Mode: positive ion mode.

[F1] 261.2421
strong (>30%): 57.070 [C4H9+] 71.086 [C5H11+] 85.101 [C6H13+] 89.060 107.070 [C4H11O3+]
medium (5-30%): 58.066 69.070 [C5H9+] 80.948 81.070 [C6H9+] 83.086 [C6H11+] 93.070 [C7H9+] 95.086 [C7H11+] 121.102 [C9H13+] 135.117 [C10H15+] 243.210
weak (<5%): 150.066 219.908 242.082
Likely 2-(2-undecoxyethoxy)ethanol, CCCCCCCCCCCOCCOCCO or a close isomer (C15H32O3, [M+H]+). (p = 0.73). Retention 282 s.
Ranked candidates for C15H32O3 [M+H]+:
  2-(2-undecoxyethoxy)ethanol, CCCCCCCCCCCOCCOCCO (73%)
  other (27%)

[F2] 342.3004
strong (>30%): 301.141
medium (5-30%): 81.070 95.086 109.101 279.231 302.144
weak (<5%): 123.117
Likely formula C20H36O3 ([M+NH4]+, ion C20H40NO3+). Much of the strong signal is not assigned to this ion. Retention 279 s.

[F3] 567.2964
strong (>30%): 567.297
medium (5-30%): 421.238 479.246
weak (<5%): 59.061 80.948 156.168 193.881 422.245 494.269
Mass differences fit C6H10O4 to 421.238. Small ions: 59.061 C2H7N2+. Retention 298 s.

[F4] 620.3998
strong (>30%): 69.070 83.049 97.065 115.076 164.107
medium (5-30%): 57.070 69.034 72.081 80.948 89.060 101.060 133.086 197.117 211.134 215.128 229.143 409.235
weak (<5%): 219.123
Small ions: 89.060 C4H9O2+, 72.081 C4H10N+, 69.070 C5H9+, 69.034 C4H5O+, 57.070 C4H9+. Retention 271 s.

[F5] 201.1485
strong (>30%): 71.013 [C3H3O2+] 82.945 89.023 [C3H5O3+] 128.143 131.974
medium (5-30%): 57.070 [C4H9+] 64.016 75.910 80.948 114.055 115.979 127.865 132.969 155.974 159.969 173.132 177.958 177.979
Tentative composition C11H21O3+. This spectrum alone may not be enough to confirm it. (p = 0.72). Retention 300 s.
Ranked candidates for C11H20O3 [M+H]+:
  octyl 3-oxopropanoate, CCCCCCCCOC(=O)CC=O (10%)
  other (90%)

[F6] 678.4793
strong (>30%): 89.060 [C4H9O2+] 133.086 [C6H13O3+]
medium (5-30%): 57.070 [C4H9+] 71.086 [C5H11+] 85.101 [C6H13+] 87.044 [C4H7O2+] 121.065 [C8H9O+] 131.070 [C6H11O3+] 147.080 [C10H11O+] 149.096 [C10H13O+] 165.091 [C10H13O2+] 177.113 [C8H17O4+] 247.205 [C17H27O+] 291.231 [C19H31O2+]
weak (<5%): 175.097 [C8H15O4+] 335.258 [C21H35O3+] 447.348
[M+NH4]+ of C35H64O11; a weak lead is CCCCCCCCCc1ccc(OCCOCCOCCOCCOCCOCCOCCOCCOCCOCCO)cc1 or something close to it. (p = 0.52). Retention 284 s.
Ranked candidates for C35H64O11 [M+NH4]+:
  CCCCCCCCCc1ccc(OCCOCCOCCOCCOCCOCCOCCOCCOCCOCCO)cc1 (18%)
  CCCCCCC(C)(C)c1ccc(OCCOCCOCCOCCOCCOCCOCCOCCOCCOCCO)cc1 (14%)
  CC(C)CC(C)CC(C)c1ccc(OCCOCCOCCOCCOCCOCCOCCOCCOCCOCCO)cc1 (6%)
  other (62%)

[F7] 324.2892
strong (>30%): 57.070 [C4H9+] 67.055 [C5H7+] 80.948 81.070 [C6H9+] 83.086 [C6H11+] 95.086 [C7H11+] 109.101 [C8H13+] 123.117 [C9H15+] 307.262 [C20H35O2+]
medium (5-30%): 69.070 [C5H9+] 71.086 [C5H11+] 93.070 [C7H9+] 107.085 [C8H11+] 121.101 [C9H13+] 137.133 [C10H17+] 149.133 [C11H17+] 289.253 [C20H33O+] 293.211
Likely formula C20H34O2 ([M+NH4]+, ion C20H38NO2+). (p = 0.84). Retention 284 s.

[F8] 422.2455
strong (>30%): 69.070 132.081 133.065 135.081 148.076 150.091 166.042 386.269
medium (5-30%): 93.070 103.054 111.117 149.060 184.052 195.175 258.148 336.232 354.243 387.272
Mass differences fit HCl to 386.269. Small ions: 132.081 C9H10N+, 111.117 C8H15+, 103.054 C8H7+, 93.070 C7H9+, 69.070 C5H9+. Retention 299 s.

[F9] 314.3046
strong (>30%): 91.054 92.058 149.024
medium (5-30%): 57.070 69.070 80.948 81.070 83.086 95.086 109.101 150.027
Composition C19H40NO2+; not identified further. A better scan would help confirm this. Much of the strong signal is not assigned to this ion. Retention 277 s.

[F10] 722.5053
strong (>30%): 71.086 [C5H11+] 89.060 [C4H9O2+] 133.086 [C6H13O3+]
medium (5-30%): 57.070 [C4H9+] 85.101 [C6H13+] 87.044 [C4H7O2+] 121.065 [C8H9O+] 131.070 [C6H11O3+] 147.081 [C10H11O+] 149.096 [C10H13O+] 165.091 [C10H13O2+] 177.113 [C8H17O4+] 247.206 [C17H27O+] 291.232 [C19H31O2+]
[M+NH4]+ of C37H68O12; a weak lead is CCCCCCCCCc1ccc(OCCOCCOCCOCCOCCOCCOCCOCCOCCOCCOCCO)cc1 or something close to it. (p = 0.53). Retention 283 s.
Ranked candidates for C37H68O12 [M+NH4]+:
  CCCCCCCCCc1ccc(OCCOCCOCCOCCOCCOCCOCCOCCOCCOCCOCCO)cc1 (37%)
  CCCCCCC(C)(C)c1ccc(OCCOCCOCCOCCOCCOCCOCCOCCOCCOCCOCCO)cc1 (11%)
  CCC(C)CCC(CC)c1ccc(OCCOCCOCCOCCOCCOCCOCCOCCOCCOCCOCCO)cc1 (6%)
  other (46%)

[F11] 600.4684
strong (>30%): 89.060 [C4H9O2+] 133.086 [C6H13O3+]
medium (5-30%): 57.070 [C4H9+] 177.112 [C8H17O4+] 415.256 [C18H39O10+] 554.699 558.450
weak (<5%): 71.086 [C5H11+] 172.971 220.992 391.008 392.948 449.975
Likely Polidocanol, CCCCCCCCCCCCOCCOCCOCCOCCOCCOCCOCCOCCOCCO or a close isomer (C30H62O10, [M+NH4]+). (p = 0.83). Retention 290 s.
Ranked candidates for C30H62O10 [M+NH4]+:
  Polidocanol, CCCCCCCCCCCCOCCOCCOCCOCCOCCOCCOCCOCCOCCO (83%)
  other (17%)

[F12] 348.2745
strong (>30%): 80.948 81.070 [C6H9+] 89.023 [C3H5O3+] 95.086 [C7H11+] 145.086 [C7H13O3+] 307.135
medium (5-30%): 57.070 [C4H9+] 67.055 [C5H7+] 69.070 [C5H9+] 84.966 89.980 93.070 [C7H9+] 121.101 [C9H13+] 174.130
Likely formula C18H34O5 ([M+NH4]+, ion C18H38NO5+). A better scan would help confirm this. (p = 0.88). Retention 300 s.

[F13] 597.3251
strong (>30%): 251.126 [C12H20NaO4+] 269.136 [C12H22NaO5+] 351.179 597.326 [C29H50NaO11+ (precursor)]
medium (5-30%): 109.101 [C8H13+] 137.058 [C6H10NaO2+] 155.068 [C6H12NaO3+] 237.110 [C11H18NaO4+] 365.194 383.204 465.246 [C23H38NaO8+] 497.273
weak (<5%): 63.064 69.070 [C5H9+] 101.071 149.098 255.122 294.296
Likely formula C29H50O11 ([M+Na]+, ion C29H50NaO11+). Class: Carboxylic acids and derivatives. This ion alone may not settle the call. (p = 0.89). Retention 270 s.

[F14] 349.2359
strong (>30%): 349.236 [C21H33O4+ (precursor)]
medium (5-30%): 80.948 81.070 [C6H9+] 93.070 [C7H9+]
weak (<5%): 55.055 [C4H7+] 67.055 [C5H7+] 69.070 [C5H9+] 79.054 [C6H7+] 95.086 [C7H11+] 105.070 [C8H9+] 107.086 [C8H11+] 109.101 [C8H13+] 117.070 [C9H9+] 121.102 [C9H13+] 123.081 [C8H11O+] 133.102 [C10H13+] 135.117 [C10H15+] 171.117 [C13H15+]
Tentative composition C21H33O4+. A better scan would help confirm this. (p = 0.78). Retention 268 s.

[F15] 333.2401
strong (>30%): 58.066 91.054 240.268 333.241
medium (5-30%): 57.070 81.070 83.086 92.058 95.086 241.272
Tentative composition C21H33O3+. A better scan would help confirm this. Retention 289 s.

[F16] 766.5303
strong (>30%): 71.086 [C5H11+] 89.060 [C4H9O2+] 133.086 [C6H13O3+]
medium (5-30%): 57.070 [C4H9+] 69.070 [C5H9+] 83.049 [C5H7O+] 85.101 [C6H13+] 87.044 [C4H7O2+] 97.065 [C6H9O+] 121.065 [C8H9O+] 147.081 [C10H11O+] 175.096 [C8H15O4+] 177.112 [C8H17O4+] 247.205 [C17H27O+] 291.232 [C19H31O2+] 447.348 450.672 458.752
[M+NH4]+ of C39H72O13; a weak lead is CCCCCCCCCc1ccc(OCCOCCOCCOCCOCCOCCOCCOCCOCCOCCOCCOCCO)cc1 or something close to it. (p = 0.53). Retention 283 s.
Ranked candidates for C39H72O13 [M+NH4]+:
  CCCCCCCCCc1ccc(OCCOCCOCCOCCOCCOCCOCCOCCOCCOCCOCCOCCO)cc1 (34%)
  CCCCCCC(C)(C)c1ccc(OCCOCCOCCOCCOCCOCCOCCOCCOCCOCCOCCOCCO)cc1 (10%)
  CCC(C)CCC(CC)c1ccc(OCCOCCOCCOCCOCCOCCOCCOCCOCCOCCOCCOCCO)cc1 (6%)
  CCCCC(CCCC)c1ccc(OCCOCCOCCOCCOCCOCCOCCOCCOCCOCCOCCOCCO)cc1 (3%)
  other (47%)

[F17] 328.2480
strong (>30%): 195.138 [C12H19O2+] 255.159 [C14H23O4+]
medium (5-30%): 95.086 [C7H11+] 109.101 [C8H13+] 196.141 256.162
weak (<5%): 57.070 [C4H9+]
Likely formula C18H30O4 ([M+NH4]+, ion C18H34NO4+). (p = 0.88). Retention 279 s.

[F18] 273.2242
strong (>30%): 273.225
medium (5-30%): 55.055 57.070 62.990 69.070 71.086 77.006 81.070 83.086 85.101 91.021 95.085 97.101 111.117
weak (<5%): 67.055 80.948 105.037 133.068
Small ions: 111.117 C8H15+, 97.101 C7H13+, 85.101 C6H13+, 83.086 C6H11+, 71.086 C5H11+, 69.070 C5H9+, 67.055 C5H7+, 57.070 C4H9+, 55.055 C4H7+. Tentative formulas, best first: C16H33OS+, score 0.39. Retention 286 s.

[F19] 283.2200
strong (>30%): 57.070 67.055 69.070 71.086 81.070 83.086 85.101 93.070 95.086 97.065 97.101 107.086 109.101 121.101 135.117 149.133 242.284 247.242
Small ions: 149.133 C11H17+, 135.117 C10H15+, 121.101 C9H13+, 109.101 C8H13+, 107.086 C8H11+, 97.101 C7H13+, 95.086 C7H11+, 93.070 C7H9+, 85.101 C6H13+, 83.086 C6H11+, 81.070 C6H9+, 71.086 C5H11+, 69.070 C5H9+, 67.055 C5H7+, 57.070 C4H9+. Retention 283 s.

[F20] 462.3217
strong (>30%): 233.190 [C16H25O+] 301.179 [C19H25O3+] 357.243 [C23H33O3+]
medium (5-30%): 302.184
Tentative composition C27H44NO5+. (p = 0.61). Retention 298 s.

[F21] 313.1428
strong (>30%): 91.054 [C7H7+] 149.023 [C8H5O3+] 272.258
medium (5-30%): 57.071 [C4H9+] 69.070 [C5H9+] 80.948 81.070 [C6H9+] 83.086 [C6H11+] 95.086 [C7H11+] 97.102 [C7H13+] 109.102 [C8H13+] 244.263
weak (<5%): 71.086 [C5H11+] 254.248
[M+H]+ of C19H20O4; a weak lead is Benzyl butyl phthalate, CCCCOC(=O)c1ccccc1C(=O)OCc1ccccc1 or something close to it. (p = 0.52). Retention 279 s.
Ranked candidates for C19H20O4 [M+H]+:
  Benzyl butyl phthalate, CCCCOC(=O)c1ccccc1C(=O)OCc1ccccc1 (17%)
  other (83%)

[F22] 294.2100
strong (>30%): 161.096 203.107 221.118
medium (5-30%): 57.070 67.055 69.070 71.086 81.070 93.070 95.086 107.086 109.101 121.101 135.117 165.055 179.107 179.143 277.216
Small ions: 93.070 C7H9+, 81.070 C6H9+, 71.086 C5H11+, 69.070 C5H9+, 67.055 C5H7+, 57.070 C4H9+. Retention 268 s.

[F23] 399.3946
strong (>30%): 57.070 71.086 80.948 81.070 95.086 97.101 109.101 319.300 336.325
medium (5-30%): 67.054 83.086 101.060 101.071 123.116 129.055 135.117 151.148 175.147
Small ions: 151.148 C11H19+, 135.117 C10H15+, 123.116 C9H15+, 109.101 C8H13+, 101.071 C4H9N2O+, 97.101 C7H13+, 95.086 C7H11+, 83.086 C6H11+, 81.070 C6H9+, 71.086 C5H11+, 67.054 C5H7+, 57.070 C4H9+. Tentative formulas, best first: C24H51N2O2+, score 0.36. Retention 303 s.

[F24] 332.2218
strong (>30%): 91.054 [C7H7+] 314.211 [C20H28NO2+] 332.223 [C20H30NO3+ (precursor)]
medium (5-30%): 58.066 [C3H8N+] 81.070 [C6H9+] 95.086 [C7H11+] 109.101 [C8H13+] 119.086 [C9H11+] 121.101 [C9H13+] 240.269 286.217 [C19H28NO+]
weak (<5%): 55.055 [C4H7+] 57.070 [C4H9+] 71.086 [C5H11+] 99.081 [C6H11O+] 133.101 [C10H13+] 135.117 [C10H15+] 301.181 [C19H25O3+]
Tentative composition C20H30NO3+. (p = 0.83). Retention 272 s.

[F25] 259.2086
strong (>30%): 259.209 [C15H31OS+ (precursor)]
medium (5-30%): 55.055 [C4H7+] 57.070 [C4H9+] 62.990 [CH3OS+] 69.070 [C5H9+] 71.086 [C5H11+] 77.006 [C2H5OS+] 83.086 [C6H11+] 85.101 [C6H13+] 97.101 [C7H13+] 105.037 [C4H9OS+] 111.117 [C8H15+] 230.247
weak (<5%): 81.070 [C6H9+] 91.021 [C3H7OS+] 95.086 [C7H11+] 119.053 [C5H11OS+] 125.132 [C9H17+]
Tentative composition C15H31OS+. (p = 0.59). Retention 266 s.
Ranked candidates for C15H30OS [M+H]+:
  1-sulfinylpentadecane, CCCCCCCCCCCCCCC=S=O (10%)
  other (90%)

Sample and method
Source given for the study: environmental samples
Acquired on: Q Exactive
Preparation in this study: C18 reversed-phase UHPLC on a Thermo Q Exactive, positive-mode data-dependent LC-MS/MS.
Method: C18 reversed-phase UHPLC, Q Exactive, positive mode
Study: EMP 500 Metabolomics
Tags: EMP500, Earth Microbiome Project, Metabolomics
